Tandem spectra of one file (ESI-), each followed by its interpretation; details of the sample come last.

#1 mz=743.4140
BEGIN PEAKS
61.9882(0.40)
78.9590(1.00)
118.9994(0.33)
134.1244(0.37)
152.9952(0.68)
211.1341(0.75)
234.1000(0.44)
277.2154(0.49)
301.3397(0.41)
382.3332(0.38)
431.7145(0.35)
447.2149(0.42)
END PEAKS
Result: Ion formula probably C38H64O12P-. Estimated probability 0.82. Energy setting: 27.5.
Peak formulas, by exact mass: 78.9590 O3P-; 118.9994 C3H3O5-; 152.9952 C3H6O5P-; 211.1341 C12H19O3-; 447.2149 C21H36O8P-

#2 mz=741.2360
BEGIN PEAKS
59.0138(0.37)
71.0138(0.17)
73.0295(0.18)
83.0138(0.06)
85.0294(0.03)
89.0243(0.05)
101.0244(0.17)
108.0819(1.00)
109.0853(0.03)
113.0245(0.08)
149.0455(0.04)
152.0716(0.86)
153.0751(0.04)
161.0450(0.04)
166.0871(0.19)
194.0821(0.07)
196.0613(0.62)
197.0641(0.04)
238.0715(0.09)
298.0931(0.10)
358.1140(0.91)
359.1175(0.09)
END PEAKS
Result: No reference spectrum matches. No confident formula. Low-mass fragments fit 152.0716 C8H10NO2-, 113.0245 C5H5O3-, 108.0819 C7H10N-, 101.0244 C4H5O3-, 83.0138 C4H3O2-, 73.0295 C3H5O2-, 71.0138 C3H3O2-, 59.0138 C2H3O2-. Energy setting: 27.5.

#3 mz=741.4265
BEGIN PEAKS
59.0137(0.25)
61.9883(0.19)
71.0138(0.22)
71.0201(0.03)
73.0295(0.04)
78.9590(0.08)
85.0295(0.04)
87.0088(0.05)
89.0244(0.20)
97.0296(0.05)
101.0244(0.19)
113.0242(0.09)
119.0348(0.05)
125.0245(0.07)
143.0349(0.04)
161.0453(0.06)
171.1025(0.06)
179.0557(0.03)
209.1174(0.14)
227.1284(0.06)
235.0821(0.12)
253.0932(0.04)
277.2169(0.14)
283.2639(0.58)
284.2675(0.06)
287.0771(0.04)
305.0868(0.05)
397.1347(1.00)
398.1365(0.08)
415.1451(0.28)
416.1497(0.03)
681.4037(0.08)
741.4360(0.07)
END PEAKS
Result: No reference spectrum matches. No confident formula. Low-mass fragments fit 125.0245 C6H5O3-, 113.0242 C5H5O3-, 101.0244 C4H5O3-, 89.0244 C3H5O3-, 71.0138 C3H3O2-, 59.0137 C2H3O2-. Commonly read as 89.0244 (lactate), though other structures fit. Energy setting: 27.5.

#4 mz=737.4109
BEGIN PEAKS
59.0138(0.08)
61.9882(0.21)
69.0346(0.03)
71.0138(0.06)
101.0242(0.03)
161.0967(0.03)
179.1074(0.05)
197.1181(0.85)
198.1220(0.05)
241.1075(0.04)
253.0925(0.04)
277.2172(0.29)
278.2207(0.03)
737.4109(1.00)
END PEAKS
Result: Ion formula probably C39H61O13-. Estimated probability 0.81. Energy setting: 27.5.
Peak formulas, by exact mass: 59.0138 C2H3O2-; 71.0138 C3H3O2-; 179.1074 C11H15O2-; 197.1181 C11H17O3-; 241.1075 C12H17O5-; 253.0925 C9H17O8-; 277.2172 C18H29O2-; 737.4109 C39H61O13- precursor

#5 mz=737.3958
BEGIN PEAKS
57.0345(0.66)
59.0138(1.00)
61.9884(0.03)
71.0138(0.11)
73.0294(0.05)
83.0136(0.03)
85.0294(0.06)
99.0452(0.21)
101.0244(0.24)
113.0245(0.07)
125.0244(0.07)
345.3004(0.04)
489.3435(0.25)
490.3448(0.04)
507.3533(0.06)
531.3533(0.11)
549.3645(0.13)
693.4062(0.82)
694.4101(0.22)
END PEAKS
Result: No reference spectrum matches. Ranked ion formulas (unconfirmed): C35H61O16- (92% of fragment height). Assuming C35H61O16-: fragments: 693.4062 C34H61O14-, 549.3645 C28H53O10-, 531.3533 C28H51O9-, 507.3533 C26H51O9-, 489.3435 C26H49O8-, 345.3004 C20H41O4-, 125.0244 C6H5O3-, 113.0245 C5H5O3-, 101.0244 C4H5O3-, 99.0452 C5H7O2-, 85.0294 C4H5O2-, 73.0294 C3H5O2-, 71.0138 C3H3O2-, 59.0138 C2H3O2-, 57.0345 C3H5O-. Neutral losses: CO2 to 693.4062. Energy setting: 27.5.

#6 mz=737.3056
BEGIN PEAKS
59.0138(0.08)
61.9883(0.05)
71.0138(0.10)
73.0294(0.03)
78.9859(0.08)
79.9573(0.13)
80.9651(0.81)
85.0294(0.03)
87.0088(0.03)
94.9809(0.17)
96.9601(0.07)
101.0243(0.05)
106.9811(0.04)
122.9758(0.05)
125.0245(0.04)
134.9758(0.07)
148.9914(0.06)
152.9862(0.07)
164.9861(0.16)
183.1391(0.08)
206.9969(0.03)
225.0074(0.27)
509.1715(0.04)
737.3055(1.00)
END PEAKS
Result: Ion formula probably C33H53O16S-. Estimated probability 0.77. Energy setting: 27.5.
Peak formulas, by exact mass: 59.0138 C2H3O2-; 71.0138 C3H3O2-; 78.9859 CH3O2S-; 80.9651 HO3S-; 87.0088 C3H3O3-; 94.9809 CH3O3S-; 96.9601 HO4S-; 101.0243 C4H5O3-; 106.9811 C2H3O3S-; 122.9758 C2H3O4S-; 125.0245 C6H5O3-; 134.9758 C3H3O4S-; 148.9914 C4H5O4S-; 152.9862 C3H5O5S-; 164.9861 C4H5O5S-; 183.1391 C11H19O2-; 225.0074 C6H9O7S-; 509.1715 C21H33O12S-; 737.3055 C33H53O16S- precursor

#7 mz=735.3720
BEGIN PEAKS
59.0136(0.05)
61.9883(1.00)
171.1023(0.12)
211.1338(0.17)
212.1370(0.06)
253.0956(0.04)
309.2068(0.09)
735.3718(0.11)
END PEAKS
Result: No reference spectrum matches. Ranked ion formulas (unconfirmed): C37H55N2O13- (78% of fragment height). Energy setting: 27.5.

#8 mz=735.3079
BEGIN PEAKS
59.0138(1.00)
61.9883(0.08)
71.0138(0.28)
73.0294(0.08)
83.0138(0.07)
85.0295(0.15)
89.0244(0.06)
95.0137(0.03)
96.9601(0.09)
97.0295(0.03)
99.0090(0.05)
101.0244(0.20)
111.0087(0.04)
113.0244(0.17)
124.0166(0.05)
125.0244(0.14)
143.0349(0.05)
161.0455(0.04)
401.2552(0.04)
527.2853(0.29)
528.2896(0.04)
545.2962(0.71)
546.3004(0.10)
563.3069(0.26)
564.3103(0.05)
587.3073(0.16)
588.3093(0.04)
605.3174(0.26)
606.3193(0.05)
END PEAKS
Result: Ion formula probably C33H51O18-. Estimated probability 0.63. Energy setting: 27.5.
Peak formulas, by exact mass: 59.0138 C2H3O2-; 71.0138 C3H3O2-; 73.0294 C3H5O2-; 83.0138 C4H3O2-; 85.0295 C4H5O2-; 89.0244 C3H5O3-; 99.0090 C4H3O3-; 101.0244 C4H5O3-; 113.0244 C5H5O3-; 125.0244 C6H5O3-; 143.0349 C6H7O4-; 161.0455 C6H9O5-; 527.2853 C27H43O10-; 545.2962 C27H45O11-; 563.3069 C27H47O12-; 587.3073 C29H47O12-; 605.3174 C29H49O13-

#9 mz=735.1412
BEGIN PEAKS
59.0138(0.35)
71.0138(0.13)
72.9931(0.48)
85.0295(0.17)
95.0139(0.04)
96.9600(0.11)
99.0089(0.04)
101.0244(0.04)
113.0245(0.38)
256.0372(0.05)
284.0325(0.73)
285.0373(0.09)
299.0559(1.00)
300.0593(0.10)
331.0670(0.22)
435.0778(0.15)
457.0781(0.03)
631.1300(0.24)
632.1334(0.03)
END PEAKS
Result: Ion formula probably C32H31O20-. Estimated probability 0.59. Energy setting: 27.5.
Peak formulas, by exact mass: 59.0138 C2H3O2-; 71.0138 C3H3O2-; 72.9931 C2HO3-; 85.0295 C4H5O2-; 99.0089 C4H3O3-; 101.0244 C4H5O3-; 113.0245 C5H5O3-; 284.0325 C15H8O6-•; 299.0559 C16H11O6-; 331.0670 C13H15O10-; 435.0778 C16H19O14-; 631.1300 C29H27O16-

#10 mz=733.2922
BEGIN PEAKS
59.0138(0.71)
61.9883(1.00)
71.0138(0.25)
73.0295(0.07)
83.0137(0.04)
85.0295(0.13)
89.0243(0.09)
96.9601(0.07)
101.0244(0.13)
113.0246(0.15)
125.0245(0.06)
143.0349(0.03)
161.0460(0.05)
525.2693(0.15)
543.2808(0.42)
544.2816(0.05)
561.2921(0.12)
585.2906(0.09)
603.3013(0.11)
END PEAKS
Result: Ion formula probably C33H49O18-. Estimated probability 0.77. Energy setting: 27.5.
Peak formulas, by exact mass: 59.0138 C2H3O2-; 71.0138 C3H3O2-; 73.0295 C3H5O2-; 85.0295 C4H5O2-; 89.0243 C3H5O3-; 101.0244 C4H5O3-; 113.0246 C5H5O3-; 125.0245 C6H5O3-; 161.0460 C6H9O5-; 525.2693 C27H41O10-; 543.2808 C27H43O11-; 561.2921 C27H45O12-; 585.2906 C29H45O12-; 603.3013 C29H47O13-

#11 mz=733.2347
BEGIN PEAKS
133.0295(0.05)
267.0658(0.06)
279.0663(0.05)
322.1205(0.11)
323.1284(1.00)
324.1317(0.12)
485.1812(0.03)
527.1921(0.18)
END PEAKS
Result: Ion formula probably C35H41O17-. Estimated probability 0.57. Energy setting: 27.5.
Peak formulas, by exact mass: 133.0295 C8H5O2-; 267.0658 C16H11O4-; 279.0663 C17H11O4-; 322.1205 C20H18O4-•; 323.1284 C20H19O4-; 527.1921 C28H31O10-

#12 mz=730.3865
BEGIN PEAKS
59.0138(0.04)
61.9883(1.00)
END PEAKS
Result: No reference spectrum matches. Ranked ion formulas (unconfirmed): C45H52N3O6- (91% of fragment height); C36H60NO12S- (100% of fragment height). Energy setting: 27.5.

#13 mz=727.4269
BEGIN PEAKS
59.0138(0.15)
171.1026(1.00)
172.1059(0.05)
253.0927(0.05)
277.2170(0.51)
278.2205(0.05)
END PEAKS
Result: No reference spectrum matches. Ranked ion formulas (unconfirmed): C38H63O13- (88% of fragment height). Assuming C38H63O13-: main product ions: 277.2170 C18H29O2-, 253.0927 C9H17O8-, 171.1026 C9H15O3-, 59.0138 C2H3O2-. Energy setting: 27.5.

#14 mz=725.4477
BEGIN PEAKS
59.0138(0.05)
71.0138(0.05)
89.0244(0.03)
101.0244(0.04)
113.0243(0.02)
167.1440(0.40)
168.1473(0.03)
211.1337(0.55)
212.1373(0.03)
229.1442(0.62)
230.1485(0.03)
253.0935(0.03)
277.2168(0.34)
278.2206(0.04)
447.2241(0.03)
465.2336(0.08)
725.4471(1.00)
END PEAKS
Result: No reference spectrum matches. Ranked ion formulas (unconfirmed): C39H65O12- (87% of fragment height). Assuming C39H65O12-: assigned ions: 465.2336 C21H37O11-, 447.2241 C21H35O10-, 277.2168 C18H29O2-, 253.0935 C9H17O8-, 229.1442 C12H21O4-, 211.1337 C12H19O3-, 167.1440 C11H19O-, 101.0244 C4H5O3-, 89.0244 C3H5O3-, 71.0138 C3H3O2-, 59.0138 C2H3O2-. Energy setting: 27.5.

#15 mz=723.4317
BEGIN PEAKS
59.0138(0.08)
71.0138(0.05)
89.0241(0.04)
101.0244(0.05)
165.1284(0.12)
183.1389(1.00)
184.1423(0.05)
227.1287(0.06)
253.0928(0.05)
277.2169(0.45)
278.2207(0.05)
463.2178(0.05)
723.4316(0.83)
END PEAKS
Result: Ion formula probably C39H63O12-. Estimated probability 0.50. Energy setting: 27.5.
Peak formulas, by exact mass: 59.0138 C2H3O2-; 71.0138 C3H3O2-; 101.0244 C4H5O3-; 165.1284 C11H17O-; 183.1389 C11H19O2-; 227.1287 C12H19O4-; 253.0928 C9H17O8-; 277.2169 C18H29O2-; 463.2178 C21H35O11-; 723.4316 C39H63O12- precursor

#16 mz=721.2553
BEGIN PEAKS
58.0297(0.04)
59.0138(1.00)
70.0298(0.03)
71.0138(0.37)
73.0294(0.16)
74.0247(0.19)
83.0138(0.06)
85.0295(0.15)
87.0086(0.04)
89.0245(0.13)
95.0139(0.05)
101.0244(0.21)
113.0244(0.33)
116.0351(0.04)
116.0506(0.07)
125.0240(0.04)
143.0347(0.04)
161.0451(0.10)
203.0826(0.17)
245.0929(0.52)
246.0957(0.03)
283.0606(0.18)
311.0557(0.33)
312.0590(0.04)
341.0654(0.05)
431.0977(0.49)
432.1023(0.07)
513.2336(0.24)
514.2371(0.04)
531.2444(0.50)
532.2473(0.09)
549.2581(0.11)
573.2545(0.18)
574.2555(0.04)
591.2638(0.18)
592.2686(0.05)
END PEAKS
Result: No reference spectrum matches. No confident formula. Low-mass fragments fit 116.0506 C8H6N-, 113.0244 C5H5O3-, 101.0244 C4H5O3-, 89.0245 C3H5O3-, 85.0295 C4H5O2-, 83.0138 C4H3O2-, 74.0247 C2H4NO2-, 73.0294 C3H5O2-, 71.0138 C3H3O2-, 59.0138 C2H3O2-. Commonly read as 113.0244 (hexuronic acid or hexose fragment), 74.0247 (glycinate), though other structures fit. Energy setting: 27.5.

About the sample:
Source given for the study: Erythrina variegata
Mass spectrometer: Q Exactive
Study: Reference metabolome of Erythrina variegata, several tissues, redundant spectra removed
